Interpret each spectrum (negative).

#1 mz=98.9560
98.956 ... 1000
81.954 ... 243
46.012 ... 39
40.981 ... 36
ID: Reads as inorganic or metal-containing ion. Estimated probability 0.80. RT 810 s. Energy setting: 77.

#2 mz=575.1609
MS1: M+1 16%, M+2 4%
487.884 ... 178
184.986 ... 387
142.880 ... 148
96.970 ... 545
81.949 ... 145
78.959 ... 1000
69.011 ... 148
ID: Candidate ion formulas, none certain: C17H36O19P- (score 0.64, explains 70%); C28H33O9P2- (score 0.35, explains 70%). Under C17H36O19P-: peaks explained: 184.986 C3H6O7P-, 96.970 H2O4P-, 78.959 O3P-. RT 843 s. Energy setting: 77.

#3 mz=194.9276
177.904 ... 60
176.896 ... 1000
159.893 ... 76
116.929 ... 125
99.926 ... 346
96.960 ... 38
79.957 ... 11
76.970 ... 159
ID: Reads as inorganic or metal-containing ion. Estimated probability 0.80. The spectrum may be mixed. RT 810 s. Energy setting: 77.

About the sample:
Species: Escherichia coli
Acquired on: Thermo Orbitrap Exploris 240
Sample metadata: strain: clinical isolate; time: 0 h; dose: 4x MIC; material: bacterial cell pellet
Title: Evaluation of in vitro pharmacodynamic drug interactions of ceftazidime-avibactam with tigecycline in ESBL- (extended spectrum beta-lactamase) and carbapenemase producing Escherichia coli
